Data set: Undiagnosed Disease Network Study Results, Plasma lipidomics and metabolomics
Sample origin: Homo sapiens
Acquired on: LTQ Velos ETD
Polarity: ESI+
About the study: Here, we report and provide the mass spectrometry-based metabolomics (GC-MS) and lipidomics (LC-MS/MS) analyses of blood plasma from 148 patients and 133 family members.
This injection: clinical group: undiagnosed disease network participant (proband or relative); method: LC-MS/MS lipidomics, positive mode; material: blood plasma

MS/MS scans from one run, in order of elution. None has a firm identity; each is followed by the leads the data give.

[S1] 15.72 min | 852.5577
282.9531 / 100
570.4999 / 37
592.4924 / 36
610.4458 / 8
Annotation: Tentative composition C48H79NNaO10+. Another ion of the same compound would help confirm this. Some main peaks are unassigned, so the spectrum may be mixed.

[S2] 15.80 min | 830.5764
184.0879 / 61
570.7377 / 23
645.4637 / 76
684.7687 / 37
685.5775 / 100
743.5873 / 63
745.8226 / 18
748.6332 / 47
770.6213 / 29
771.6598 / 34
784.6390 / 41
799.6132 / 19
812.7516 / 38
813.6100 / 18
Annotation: Tentative composition C48H80NO10+. Another ion of the same compound would help confirm this.

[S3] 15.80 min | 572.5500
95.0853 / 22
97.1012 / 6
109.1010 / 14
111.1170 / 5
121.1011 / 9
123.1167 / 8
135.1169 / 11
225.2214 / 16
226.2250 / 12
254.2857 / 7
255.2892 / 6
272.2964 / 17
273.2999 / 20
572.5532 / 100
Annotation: Small ions: 135.1169 C10H15+, 123.1167 C9H15+, 121.1011 C9H13+, 109.1010 C8H13+, 95.0853 C7H11+.

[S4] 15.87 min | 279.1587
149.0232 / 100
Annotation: Likely formula C16H22O4 ([M+H]+, ion C16H23O4+). Likely class: Benzene and substituted derivatives. (p = 0.98).
Candidates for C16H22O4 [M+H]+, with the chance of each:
  Dibutyl phthalate, CCCCOC(=O)c1ccccc1C(=O)OCCCC, p=30%
  Diisobutyl phthalate, CC(C)COC(=O)c1ccccc1C(=O)OCC(C)C, p=11%
  MEHP, CCCCC(CC)COC(=O)c1ccccc1C(=O)O, p=7%
  Octyl hydrogen phthalate, CCCCCCCCOC(=O)c1ccccc1C(=O)O, p=5%
  something else, p=47%

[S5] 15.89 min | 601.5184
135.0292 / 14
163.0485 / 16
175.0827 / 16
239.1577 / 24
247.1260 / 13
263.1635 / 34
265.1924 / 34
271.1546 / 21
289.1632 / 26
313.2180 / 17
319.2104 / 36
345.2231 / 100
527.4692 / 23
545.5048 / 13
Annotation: Tentative composition C39H69O4+. A better scan would help confirm this. Some main peaks are unassigned, so the spectrum may be mixed.

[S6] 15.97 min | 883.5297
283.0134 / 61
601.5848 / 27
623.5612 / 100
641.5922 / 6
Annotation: A weak lead: PI 38:6, C47H79O13P, [M+H]+. A better scan would help confirm this. (p = 0.67)

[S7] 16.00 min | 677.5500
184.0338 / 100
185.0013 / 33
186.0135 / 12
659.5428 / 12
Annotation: Likely inorganic or metal-containing ion. A better scan would help confirm this. (p = 0.78)

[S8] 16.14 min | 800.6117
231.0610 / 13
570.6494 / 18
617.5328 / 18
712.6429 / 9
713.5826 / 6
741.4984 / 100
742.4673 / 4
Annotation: Tentative composition C45H87NO8P+. A better scan would help confirm this. Some main peaks are unassigned, so the spectrum may be mixed.

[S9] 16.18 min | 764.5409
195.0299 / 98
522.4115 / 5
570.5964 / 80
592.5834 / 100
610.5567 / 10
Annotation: Tentative composition C40H79NO10P+.

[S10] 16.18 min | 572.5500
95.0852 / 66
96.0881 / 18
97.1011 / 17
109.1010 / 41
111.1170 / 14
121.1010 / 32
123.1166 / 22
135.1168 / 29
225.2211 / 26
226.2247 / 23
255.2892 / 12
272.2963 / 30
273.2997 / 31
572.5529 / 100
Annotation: Small ions: 135.1168 C10H15+, 123.1166 C9H15+, 121.1010 C9H13+, 109.1010 C8H13+, 95.0852 C7H11+.

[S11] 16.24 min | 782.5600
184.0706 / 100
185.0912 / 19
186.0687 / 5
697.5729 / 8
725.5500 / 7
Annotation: Tentative composition C44H79NO8P+. The selected precursor is its M+2 isotope peak.

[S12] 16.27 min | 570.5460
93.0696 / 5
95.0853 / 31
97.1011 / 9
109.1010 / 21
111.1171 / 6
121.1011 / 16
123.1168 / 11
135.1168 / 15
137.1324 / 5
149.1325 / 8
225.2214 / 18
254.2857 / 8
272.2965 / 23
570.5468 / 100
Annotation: Small ions: 135.1168 C10H15+, 123.1168 C9H15+, 121.1011 C9H13+, 109.1010 C8H13+, 95.0853 C7H11+.

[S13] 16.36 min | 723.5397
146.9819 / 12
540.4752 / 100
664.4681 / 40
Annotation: Neutral losses: C3H9N to 664.4681. A weak lead: SM 34:2;O2, C39H77N2O6P, [M+Na]+. (p = 0.55)

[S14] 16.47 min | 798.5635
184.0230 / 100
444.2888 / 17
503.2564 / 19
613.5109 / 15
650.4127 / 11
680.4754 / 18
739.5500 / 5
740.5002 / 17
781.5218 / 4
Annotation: Likely formula C44H80NO9P ([M+H]+, ion C44H81NO9P+). A better scan would help confirm this. (p = 0.81)

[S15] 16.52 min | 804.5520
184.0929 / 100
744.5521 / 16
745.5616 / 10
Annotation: Tentative composition C46H79NO8P+. A better scan would help confirm this.
